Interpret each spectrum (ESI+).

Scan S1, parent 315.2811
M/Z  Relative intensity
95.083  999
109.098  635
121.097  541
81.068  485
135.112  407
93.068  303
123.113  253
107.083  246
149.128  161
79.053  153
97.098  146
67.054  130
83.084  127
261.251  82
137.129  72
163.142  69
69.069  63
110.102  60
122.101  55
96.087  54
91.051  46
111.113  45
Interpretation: Fragments with one fitting formula: 69.069 C5H9+, 67.054 C5H7+. No confident formula. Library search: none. Eluted at 7.8 min.

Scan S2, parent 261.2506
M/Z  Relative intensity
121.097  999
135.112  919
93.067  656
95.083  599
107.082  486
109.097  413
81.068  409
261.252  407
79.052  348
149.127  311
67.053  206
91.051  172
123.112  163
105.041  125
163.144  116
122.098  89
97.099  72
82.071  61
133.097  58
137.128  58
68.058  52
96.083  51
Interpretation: Fragments with one fitting formula: 149.127 C6H17N2O2+. No confident formula. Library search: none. Eluted at 7.8 min.

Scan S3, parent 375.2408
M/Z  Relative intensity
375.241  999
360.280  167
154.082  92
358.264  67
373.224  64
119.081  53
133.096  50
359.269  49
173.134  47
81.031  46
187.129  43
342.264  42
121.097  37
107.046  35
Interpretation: Fragments with one fitting formula: 133.096 C5H13N2O2+, 119.081 C4H11N2O2+. No confident formula. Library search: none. Eluted at 7.8 min.

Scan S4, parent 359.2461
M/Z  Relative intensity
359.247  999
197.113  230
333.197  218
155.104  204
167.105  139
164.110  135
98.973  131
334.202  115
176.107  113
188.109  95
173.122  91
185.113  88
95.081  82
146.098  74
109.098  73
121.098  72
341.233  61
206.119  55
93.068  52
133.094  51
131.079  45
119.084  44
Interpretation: Neutral losses: H2O to 341.233. No confident formula. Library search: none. Eluted at 7.9 min.

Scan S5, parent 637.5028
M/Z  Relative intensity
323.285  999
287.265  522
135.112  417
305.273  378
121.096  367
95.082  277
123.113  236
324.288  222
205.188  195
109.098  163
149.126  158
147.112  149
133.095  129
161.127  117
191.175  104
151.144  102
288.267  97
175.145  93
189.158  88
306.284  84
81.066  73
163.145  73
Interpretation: Fragments with one fitting formula: 147.112 C6H15N2O2+, 121.096 C4H13N2O2+. No confident formula. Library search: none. Eluted at 7.9 min.

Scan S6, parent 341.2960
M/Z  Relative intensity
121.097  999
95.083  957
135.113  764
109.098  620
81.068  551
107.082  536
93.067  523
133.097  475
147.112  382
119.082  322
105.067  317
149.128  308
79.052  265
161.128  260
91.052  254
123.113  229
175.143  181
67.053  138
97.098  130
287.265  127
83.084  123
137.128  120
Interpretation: Fragments with one fitting formula: 67.053 C5H7+. No confident formula. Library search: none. Eluted at 7.9 min.

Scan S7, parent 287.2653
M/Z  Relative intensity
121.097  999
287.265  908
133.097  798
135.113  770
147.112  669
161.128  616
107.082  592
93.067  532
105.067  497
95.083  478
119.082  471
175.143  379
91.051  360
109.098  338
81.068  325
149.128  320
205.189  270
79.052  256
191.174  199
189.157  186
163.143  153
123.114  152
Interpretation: No confident formula. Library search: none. Eluted at 7.9 min.

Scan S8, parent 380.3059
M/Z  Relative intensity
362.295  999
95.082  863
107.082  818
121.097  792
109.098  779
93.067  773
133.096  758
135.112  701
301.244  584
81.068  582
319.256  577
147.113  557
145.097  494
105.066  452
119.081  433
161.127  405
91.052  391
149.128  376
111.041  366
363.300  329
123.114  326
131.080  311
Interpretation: Best ion formula, uncertain: C25H38N3+. Much of the strong signal is not assigned to this ion. Eluted at 8.0 min.

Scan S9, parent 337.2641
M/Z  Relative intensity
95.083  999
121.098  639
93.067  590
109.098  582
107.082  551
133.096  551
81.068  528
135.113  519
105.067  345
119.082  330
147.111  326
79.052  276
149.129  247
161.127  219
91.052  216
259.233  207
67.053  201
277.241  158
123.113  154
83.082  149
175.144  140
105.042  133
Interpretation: Neutral losses: C2H4O2 to 277.241. Fragments with one fitting formula: 133.096 C5H13N2O2+, 67.053 C5H7+. No confident formula. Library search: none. Eluted at 8.0 min.

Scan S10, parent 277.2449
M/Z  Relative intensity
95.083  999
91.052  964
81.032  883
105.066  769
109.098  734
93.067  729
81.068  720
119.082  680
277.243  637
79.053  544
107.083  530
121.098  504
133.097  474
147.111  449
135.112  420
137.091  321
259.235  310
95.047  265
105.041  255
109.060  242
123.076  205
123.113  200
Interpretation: No confident formula. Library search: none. Eluted at 8.0 min.

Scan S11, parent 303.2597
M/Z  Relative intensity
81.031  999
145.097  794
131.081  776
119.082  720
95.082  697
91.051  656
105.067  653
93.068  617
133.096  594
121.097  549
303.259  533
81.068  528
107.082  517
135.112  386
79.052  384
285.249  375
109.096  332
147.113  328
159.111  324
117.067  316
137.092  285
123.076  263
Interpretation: Neutral losses: H2O to 285.249. No confident formula. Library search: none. Eluted at 8.1 min.

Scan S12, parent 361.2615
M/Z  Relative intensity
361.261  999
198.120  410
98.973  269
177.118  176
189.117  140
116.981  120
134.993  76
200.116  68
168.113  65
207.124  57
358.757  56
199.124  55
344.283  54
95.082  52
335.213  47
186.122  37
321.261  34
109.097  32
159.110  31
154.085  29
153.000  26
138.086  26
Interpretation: No confident formula. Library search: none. Eluted at 8.1 min.

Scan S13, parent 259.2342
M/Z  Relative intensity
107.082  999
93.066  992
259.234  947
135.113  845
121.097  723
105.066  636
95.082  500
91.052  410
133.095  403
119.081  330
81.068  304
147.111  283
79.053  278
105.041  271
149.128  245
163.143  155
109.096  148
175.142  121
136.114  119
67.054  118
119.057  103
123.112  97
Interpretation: No confident formula. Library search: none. Eluted at 8.1 min.

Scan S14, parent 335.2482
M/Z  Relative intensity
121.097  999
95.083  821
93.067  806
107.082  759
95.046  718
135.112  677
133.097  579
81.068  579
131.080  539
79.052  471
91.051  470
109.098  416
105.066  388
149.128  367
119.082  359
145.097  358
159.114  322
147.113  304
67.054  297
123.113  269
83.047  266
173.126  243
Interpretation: Fragments with one fitting formula: 67.054 C5H7+. No confident formula. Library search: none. Eluted at 8.2 min.

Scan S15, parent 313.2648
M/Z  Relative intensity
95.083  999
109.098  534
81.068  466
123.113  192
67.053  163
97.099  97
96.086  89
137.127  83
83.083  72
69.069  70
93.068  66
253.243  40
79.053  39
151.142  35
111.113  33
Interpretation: Fragments with one fitting formula: 69.069 C5H9+, 67.053 C5H7+. No confident formula. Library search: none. Eluted at 8.2 min.

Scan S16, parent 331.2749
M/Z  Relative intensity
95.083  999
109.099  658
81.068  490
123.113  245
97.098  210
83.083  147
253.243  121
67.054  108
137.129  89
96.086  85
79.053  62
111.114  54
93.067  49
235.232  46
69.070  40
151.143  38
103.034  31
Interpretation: Fragments with one fitting formula: 79.053 C6H7+, 67.054 C5H7+. No confident formula. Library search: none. Eluted at 8.2 min.

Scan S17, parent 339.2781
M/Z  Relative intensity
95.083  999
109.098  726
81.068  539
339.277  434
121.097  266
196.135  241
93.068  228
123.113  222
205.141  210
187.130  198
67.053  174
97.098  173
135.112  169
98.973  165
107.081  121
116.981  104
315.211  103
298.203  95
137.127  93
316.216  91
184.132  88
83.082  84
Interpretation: Fragments with one fitting formula: 135.112 C5H15N2O2+, 67.053 C5H7+. No confident formula. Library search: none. Eluted at 8.2 min.

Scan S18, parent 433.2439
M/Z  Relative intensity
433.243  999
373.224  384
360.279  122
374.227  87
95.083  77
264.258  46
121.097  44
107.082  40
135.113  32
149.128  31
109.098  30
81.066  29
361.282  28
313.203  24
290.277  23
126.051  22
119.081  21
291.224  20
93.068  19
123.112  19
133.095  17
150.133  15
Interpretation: Fragments with one fitting formula: 149.128 C6H17N2O2+, 119.081 C4H11N2O2+. No confident formula. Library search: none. Eluted at 8.3 min.

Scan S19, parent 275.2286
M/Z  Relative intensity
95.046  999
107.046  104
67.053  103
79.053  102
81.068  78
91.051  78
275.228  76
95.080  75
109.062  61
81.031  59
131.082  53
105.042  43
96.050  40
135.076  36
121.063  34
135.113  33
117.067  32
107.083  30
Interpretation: Fragments with one fitting formula: 67.053 C5H7+. No confident formula. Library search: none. Eluted at 8.3 min.

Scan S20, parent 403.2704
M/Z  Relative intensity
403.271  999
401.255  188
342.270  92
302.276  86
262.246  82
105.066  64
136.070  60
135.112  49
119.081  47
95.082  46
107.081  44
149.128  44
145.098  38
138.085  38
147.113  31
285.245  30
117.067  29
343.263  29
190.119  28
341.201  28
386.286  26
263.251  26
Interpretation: Fragments with one fitting formula: 107.081 C3H11N2O2+. No confident formula. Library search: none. Eluted at 8.3 min.

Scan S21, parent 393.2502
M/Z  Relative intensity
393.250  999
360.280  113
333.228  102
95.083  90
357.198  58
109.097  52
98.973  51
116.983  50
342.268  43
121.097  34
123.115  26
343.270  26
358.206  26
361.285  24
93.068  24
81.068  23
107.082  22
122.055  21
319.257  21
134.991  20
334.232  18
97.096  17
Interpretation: Neutral losses: C2H4O2 to 333.228. No confident formula. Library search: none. Eluted at 8.3 min.

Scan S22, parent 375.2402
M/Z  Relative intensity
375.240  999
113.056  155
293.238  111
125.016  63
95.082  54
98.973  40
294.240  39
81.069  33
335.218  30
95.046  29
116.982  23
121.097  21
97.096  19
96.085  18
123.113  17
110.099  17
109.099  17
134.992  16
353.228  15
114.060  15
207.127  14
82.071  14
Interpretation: Fragments with one fitting formula: 81.069 C6H9+. No confident formula. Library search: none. Eluted at 8.3 min.

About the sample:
Source given for the study: food metagenome
Instrument: maXis
Method: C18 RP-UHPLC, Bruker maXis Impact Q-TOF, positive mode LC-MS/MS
Material: food and beverage
Extract: ethanol
Title: Global Foodomics dataset 3500
